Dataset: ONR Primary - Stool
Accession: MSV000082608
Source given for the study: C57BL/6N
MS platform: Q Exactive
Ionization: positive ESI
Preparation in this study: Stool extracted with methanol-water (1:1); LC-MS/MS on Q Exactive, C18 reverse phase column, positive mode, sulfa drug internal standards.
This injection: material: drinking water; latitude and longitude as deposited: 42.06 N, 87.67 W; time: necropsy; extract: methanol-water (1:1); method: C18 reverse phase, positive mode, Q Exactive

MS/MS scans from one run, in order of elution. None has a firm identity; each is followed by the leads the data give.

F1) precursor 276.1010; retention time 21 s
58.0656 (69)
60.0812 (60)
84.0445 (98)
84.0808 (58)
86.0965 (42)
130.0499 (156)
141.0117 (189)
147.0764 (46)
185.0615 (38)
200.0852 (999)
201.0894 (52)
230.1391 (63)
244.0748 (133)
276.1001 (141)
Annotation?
Losses from the precursor: CH4O to 244.0748. Ranked ion formulas (unconfirmed): C10H18N3O4S+ (score 0.56, explains 86%). If right, neutral C10H17N3O4S, [M+H]+. Under C10H18N3O4S+: main product ions: 244.0748 C9H14N3O3S+, 200.0852 C8H14N3OS+, 147.0764 C5H11N2O3+, 141.0117 C5H5N2OS+, 130.0499 C5H8NO3+, 86.0965 C5H12N+, 84.0808 C5H10N+, 84.0445 C4H6NO+, 60.0812 C3H10N+, 58.0656 C3H8N+. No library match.

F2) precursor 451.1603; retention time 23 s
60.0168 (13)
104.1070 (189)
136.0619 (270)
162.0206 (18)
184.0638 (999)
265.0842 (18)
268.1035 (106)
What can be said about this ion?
By mass alone: 136.0619 C5H6N5+, 104.1070 C5H14NO+. No formula scored well. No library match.

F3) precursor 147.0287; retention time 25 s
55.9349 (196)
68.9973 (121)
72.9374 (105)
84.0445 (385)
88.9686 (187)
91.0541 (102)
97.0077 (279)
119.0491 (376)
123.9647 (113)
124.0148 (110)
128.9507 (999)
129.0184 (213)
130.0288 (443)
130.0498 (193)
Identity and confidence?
Reads as inorganic or metal-containing ion. (p = 0.80)

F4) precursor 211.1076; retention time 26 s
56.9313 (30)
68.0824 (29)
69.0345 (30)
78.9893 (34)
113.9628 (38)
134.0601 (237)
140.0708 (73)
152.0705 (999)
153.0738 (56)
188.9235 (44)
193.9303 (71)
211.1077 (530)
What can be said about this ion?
[M+H]+ of C10H14N2O3; best candidate, uncertain: CC(=O)NCc1c(CO)cnc(C)c1O. Class: Pyridines and derivatives. (p = 0.63).
Annotated peaks: 211.1077 C10H15N2O3+ precursor; 152.0705 C8H10NO2+ loss of C2H5NO; 140.0708 C7H10NO2+ loss of C3H5NO; 134.0601 C8H8NO+ loss of C2H7NO2
Candidates for C10H14N2O3 [M+H]+, with the chance of each: CC(=O)NCc1c(CO)cnc(C)c1O (0.63); CC(=O)NCc1c(C)cc(C)n(O)c1=O (0.04); CC(=O)OCc1cnc(C)c(O)c1CN (0.04); not listed (0.29)

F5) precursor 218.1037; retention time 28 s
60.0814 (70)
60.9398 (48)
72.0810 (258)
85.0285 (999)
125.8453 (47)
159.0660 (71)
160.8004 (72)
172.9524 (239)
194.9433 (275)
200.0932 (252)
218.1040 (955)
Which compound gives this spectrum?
Losses from the precursor: H2O to 200.0932. By mass alone: 85.0285 C4H5O2+, 72.0810 C4H10N+, 60.0814 C3H10N+. No formula scored well. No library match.

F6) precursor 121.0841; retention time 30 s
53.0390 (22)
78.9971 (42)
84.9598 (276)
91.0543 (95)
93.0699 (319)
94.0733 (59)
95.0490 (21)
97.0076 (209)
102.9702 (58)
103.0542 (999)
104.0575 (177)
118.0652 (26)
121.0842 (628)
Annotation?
The ion is C8H10N+. What was isolated is the M+1 isotope of that ion. (p = 0.98)

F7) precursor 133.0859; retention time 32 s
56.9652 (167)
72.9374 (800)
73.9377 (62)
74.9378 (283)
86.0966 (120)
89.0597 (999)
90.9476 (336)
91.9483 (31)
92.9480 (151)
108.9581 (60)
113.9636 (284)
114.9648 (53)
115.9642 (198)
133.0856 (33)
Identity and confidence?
By mass alone: 89.0597 C4H9O2+. No formula scored well. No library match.

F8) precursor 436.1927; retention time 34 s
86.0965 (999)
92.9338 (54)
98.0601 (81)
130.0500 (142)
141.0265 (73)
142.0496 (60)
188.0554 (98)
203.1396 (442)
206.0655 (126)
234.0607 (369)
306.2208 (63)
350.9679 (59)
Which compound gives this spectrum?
By mass alone: 142.0496 C6H8NO3+, 130.0500 C5H8NO3+, 98.0601 C5H8NO+, 86.0965 C5H12N+. No formula scored well. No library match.

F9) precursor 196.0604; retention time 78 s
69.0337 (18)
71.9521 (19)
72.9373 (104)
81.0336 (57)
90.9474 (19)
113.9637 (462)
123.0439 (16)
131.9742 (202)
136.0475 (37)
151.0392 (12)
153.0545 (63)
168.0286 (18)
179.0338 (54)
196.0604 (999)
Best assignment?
Ion formula probably C9H10NO4+.

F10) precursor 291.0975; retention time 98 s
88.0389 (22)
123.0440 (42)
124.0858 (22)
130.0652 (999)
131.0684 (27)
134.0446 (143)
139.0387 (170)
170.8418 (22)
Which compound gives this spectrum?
Likely Indole-3-acetyl-L-aspartic acid, O=C(O)CC(NC(=O)Cc1c[nH]c2ccccc12)C(=O)O (C14H14N2O5, [M+H]+). Class: Carboxylic acids and derivatives. (p = 0.79).
Annotated peaks: 139.0387 C7H7O3+; 134.0446 C4H8NO4+ (*NC(CC(=O)O)C(=O)O); 130.0652 C9H8N+ indolylmethyl (quinolinium); 123.0440 C7H7O2+
Candidates for C14H14N2O5 [M+H]+, with the chance of each: Indole-3-acetyl-L-aspartic acid, O=C(O)CC(NC(=O)Cc1c[nH]c2ccccc12)C(=O)O (0.79); 3-amino-4-[2-(1H-indol-2-yl)acetyl]oxy-4-oxobutanoic acid, NC(CC(=O)O)C(=O)OC(=O)Cc1cc2ccccc2[nH]1 (0.03); not listed (0.18)

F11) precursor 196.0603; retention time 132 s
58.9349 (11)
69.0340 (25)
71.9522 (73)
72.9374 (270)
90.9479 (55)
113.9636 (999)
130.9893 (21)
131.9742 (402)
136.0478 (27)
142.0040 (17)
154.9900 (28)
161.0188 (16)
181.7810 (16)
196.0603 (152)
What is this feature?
The ion is C9H10NO4+. A better scan would help confirm this. Much of the strong signal is not assigned to this ion.

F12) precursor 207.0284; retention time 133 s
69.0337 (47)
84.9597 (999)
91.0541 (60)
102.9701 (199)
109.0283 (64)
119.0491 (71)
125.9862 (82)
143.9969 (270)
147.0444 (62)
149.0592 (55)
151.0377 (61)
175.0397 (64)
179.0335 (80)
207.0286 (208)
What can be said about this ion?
Likely calcium adduct ion: CaC4H11N2O5+. (p = 0.74)

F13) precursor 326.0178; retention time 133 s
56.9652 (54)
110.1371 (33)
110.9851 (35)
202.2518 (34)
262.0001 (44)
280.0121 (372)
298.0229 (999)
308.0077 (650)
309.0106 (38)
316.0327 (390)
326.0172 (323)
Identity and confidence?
Losses from the precursor: H2O to 308.0077, CO to 298.0229, CH2O2 to 280.0121. No formula scored well. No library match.

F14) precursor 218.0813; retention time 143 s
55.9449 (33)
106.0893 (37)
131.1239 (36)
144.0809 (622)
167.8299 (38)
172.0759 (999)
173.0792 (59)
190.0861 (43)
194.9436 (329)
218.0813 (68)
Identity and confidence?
Ion C12H12NO3+, likely [M+H]+ of C12H11NO3; structure open. (p = 0.88).
Annotated peaks: 218.0813 C12H12NO3+ precursor; 190.0861 C11H12NO2+ loss of CO; 172.0759 C11H10NO+ loss of CH2O2; 144.0809 C10H10N+ loss of C2H2O3

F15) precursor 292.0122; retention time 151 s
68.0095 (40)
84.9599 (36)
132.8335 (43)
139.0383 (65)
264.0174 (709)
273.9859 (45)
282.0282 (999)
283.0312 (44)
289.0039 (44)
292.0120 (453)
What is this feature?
Reads as metal adduct ion. (p = 0.54)

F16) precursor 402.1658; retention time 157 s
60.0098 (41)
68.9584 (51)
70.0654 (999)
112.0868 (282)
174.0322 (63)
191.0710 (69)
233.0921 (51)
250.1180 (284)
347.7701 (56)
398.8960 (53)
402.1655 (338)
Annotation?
Ion formula probably C20H24N3O6+. (p = 0.72).
Annotated peaks: 402.1655 C20H24N3O6+ precursor; 250.1180 C12H16N3O3+; 233.0921 C12H13N2O3+; 191.0710 C11H11O3+; 112.0868 C5H10N3+; 70.0654 C4H8N+

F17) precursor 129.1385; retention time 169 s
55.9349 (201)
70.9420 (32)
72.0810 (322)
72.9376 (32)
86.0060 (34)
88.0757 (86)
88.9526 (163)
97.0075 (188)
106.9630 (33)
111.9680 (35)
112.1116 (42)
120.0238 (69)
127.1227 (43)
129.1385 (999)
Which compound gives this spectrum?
Ion C7H17N2+, likely [M+H]+ of C7H16N2; structure open.

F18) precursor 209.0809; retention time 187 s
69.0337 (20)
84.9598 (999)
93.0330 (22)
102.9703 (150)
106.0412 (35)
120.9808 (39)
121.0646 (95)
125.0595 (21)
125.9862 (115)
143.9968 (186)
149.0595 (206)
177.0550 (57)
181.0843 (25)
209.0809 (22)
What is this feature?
The ion is C11H13O4+. A better scan would help confirm this. Much of the strong signal is not assigned to this ion.

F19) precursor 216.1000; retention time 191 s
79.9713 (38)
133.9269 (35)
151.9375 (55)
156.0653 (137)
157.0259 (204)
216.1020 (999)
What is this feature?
Losses from the precursor: C3H9N to 157.0259. No formula scored well. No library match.

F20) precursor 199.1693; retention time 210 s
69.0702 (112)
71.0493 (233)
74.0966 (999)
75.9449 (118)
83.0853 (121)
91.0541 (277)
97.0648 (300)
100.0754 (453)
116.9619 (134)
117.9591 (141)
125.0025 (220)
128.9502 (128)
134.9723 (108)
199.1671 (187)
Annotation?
Ion C12H23O2+, likely [M+H]+ of C12H22O2; structure open. Much of the strong signal is not assigned to this ion.

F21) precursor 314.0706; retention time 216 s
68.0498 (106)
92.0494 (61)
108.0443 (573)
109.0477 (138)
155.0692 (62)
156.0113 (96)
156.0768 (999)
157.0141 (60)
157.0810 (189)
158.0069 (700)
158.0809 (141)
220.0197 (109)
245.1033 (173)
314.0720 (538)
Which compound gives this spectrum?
By mass alone: 158.0809 C7H12NO3+, 108.0443 C6H6NO+, 92.0494 C6H6N+, 68.0498 C4H6N+. No formula scored well. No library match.

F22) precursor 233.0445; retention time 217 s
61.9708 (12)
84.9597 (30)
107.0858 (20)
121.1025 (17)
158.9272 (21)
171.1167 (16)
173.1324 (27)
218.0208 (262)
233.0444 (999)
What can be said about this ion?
Ion formula probably C12H9O5+. (p = 0.62).
Annotated peaks: 233.0444 C12H9O5+ precursor; 218.0208 C11H6O5+•
Candidates for C12H8O5 [M+H]+, with the chance of each: 8-Hydroxybergapten, COc1c2ccoc2c(O)c2oc(=O)ccc12 (0.46); not listed (0.54)

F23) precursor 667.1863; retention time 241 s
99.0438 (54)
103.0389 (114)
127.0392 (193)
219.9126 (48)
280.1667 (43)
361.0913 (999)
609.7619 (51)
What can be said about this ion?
Tentatively COc1cc(-c2cc(=O)c3c(O)c(OC)c(OC4OC(COC(=O)CC(C)(O)CC(=O)O)C(O)C(O)C4O)c(OC)c3o2)ccc1O or a related isomer (C30H34O17, [M+H]+). (p = 0.52).
Annotated peaks: 361.0913 C18H17O8+; 127.0392 C6H7O3+; 103.0389 C4H7O3+; 99.0438 C5H7O2+
Candidates for C30H34O17 [M+H]+, with the chance of each: COc1cc(-c2cc(=O)c3c(O)c(OC)c(OC(=O)CC(C)(O)CC(=O)O)c(OC)c3o2)ccc1OC1OC(CO)C(O)C(O)C1O (0.06); COc1cc(-c2cc(=O)c3c(O)c(OC)c(OC4OC(COC(=O)CC(C)(O)CC(=O)O)C(O)C(O)C4O)c(OC)c3o2)ccc1O (0.05); Sudachiin B, COc1cc(-c2cc(=O)c3c(O)c(OC)c(O)c(OC)c3o2)ccc1OC1OC(COC(=O)CC(C)(O)COC=O)C(O)C(O)C1O (0.05); not listed (0.84)

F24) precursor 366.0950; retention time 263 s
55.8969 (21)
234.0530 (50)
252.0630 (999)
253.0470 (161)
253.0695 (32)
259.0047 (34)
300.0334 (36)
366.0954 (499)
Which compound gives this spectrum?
Ion formula probably C18H17NNaO6+. (p = 0.66).
Annotated peaks: 366.0954 C18H17NNaO6+ precursor; 253.0470 C13H10NaO4+; 252.0630 C13H11NNaO3+; 234.0530 C13H9NNaO2+
Candidates for C18H17NO6 [M+Na]+, with the chance of each: Pestalamide A, CC(CC(=O)NC(=O)c1coc(Cc2ccccc2)cc1=O)C(=O)O (0.45); not listed (0.55)

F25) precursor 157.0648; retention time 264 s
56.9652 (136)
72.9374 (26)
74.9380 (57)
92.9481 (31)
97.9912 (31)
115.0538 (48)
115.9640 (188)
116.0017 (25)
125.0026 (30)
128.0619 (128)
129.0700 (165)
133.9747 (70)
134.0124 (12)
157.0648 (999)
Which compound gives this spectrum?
Ion formula probably C11H9O+. Possibly formed in the source.

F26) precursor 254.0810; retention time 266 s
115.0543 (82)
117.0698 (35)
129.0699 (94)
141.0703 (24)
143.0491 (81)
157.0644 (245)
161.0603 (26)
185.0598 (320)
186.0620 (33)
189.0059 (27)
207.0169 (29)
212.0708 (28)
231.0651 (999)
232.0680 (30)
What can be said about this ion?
The ion is C15H12NO3+. Another ion of the same compound would help confirm this. Much of the strong signal is not assigned to this ion.

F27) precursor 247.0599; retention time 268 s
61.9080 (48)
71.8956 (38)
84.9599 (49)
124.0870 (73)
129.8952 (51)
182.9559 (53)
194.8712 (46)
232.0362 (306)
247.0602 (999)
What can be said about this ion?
Ion formula probably C13H11O5+.

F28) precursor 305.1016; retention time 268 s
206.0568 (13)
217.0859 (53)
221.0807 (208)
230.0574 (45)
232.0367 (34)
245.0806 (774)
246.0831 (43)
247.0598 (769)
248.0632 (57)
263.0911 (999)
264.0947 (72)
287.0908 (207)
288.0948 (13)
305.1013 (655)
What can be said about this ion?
[M+H]+ of C16H16O6; best candidate, uncertain: COc1cc(OC)c2c(O)c3c(cc2c1)OC(C)(O)CC3=O. (p = 0.51).
Annotated peaks: 305.1013 C16H17O6+ precursor; 287.0908 C16H15O5+ loss of H2O; 263.0911 C14H15O5+ loss of C2H2O; 247.0598 C13H11O5+ loss of C3H6O; 245.0806 C14H13O4+ loss of C2H4O2; 221.0807 C12H13O4+ loss of C4H4O2; 217.0859 C13H13O3+ loss of C3H4O3
Candidates for C16H16O6 [M+H]+, with the chance of each: COc1cc(OC)c2c(O)c3c(cc2c1)OC(C)(O)CC3=O (0.51); not listed (0.49)

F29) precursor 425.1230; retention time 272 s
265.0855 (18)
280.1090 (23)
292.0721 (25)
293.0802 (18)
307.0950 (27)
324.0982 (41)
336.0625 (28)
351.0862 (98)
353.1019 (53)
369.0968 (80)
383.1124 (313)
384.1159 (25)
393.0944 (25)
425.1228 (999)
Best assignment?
Tentatively COc1cc(C)c2c(OC)cc(=O)oc2c1-c1c(O)cc2oc(=O)cc(OC)c2c1C or a related isomer (C23H20O8, [M+H]+). Class: Coumarins and derivatives. (p = 0.52).
Annotated peaks: 425.1228 C23H21O8+ precursor; 383.1124 C21H19O7+ loss of C2H2O; 369.0968 C20H17O7+ loss of C3H4O; 353.1019 C20H17O6+ loss of C3H4O2; 351.0862 C20H15O6+ loss of C3H6O2; 324.0982 C19H16O5+•; 293.0802 C18H13O4+; 265.0855 C17H13O3+
Candidates for C23H20O8 [M+H]+, with the chance of each: demethylkotanin, COc1cc(C)c2c(OC)cc(=O)oc2c1-c1c(O)cc(C)c2c(OC)cc(=O)oc12 (0.19); Isokotanin B, COc1cc2oc(=O)cc(OC)c2c(C)c1-c1c(O)cc2oc(=O)cc(OC)c2c1C (0.05); COc1cc(C)c2c(OC)cc(=O)oc2c1-c1c(O)cc2oc(=O)cc(OC)c2c1C (0.04); not listed (0.72)
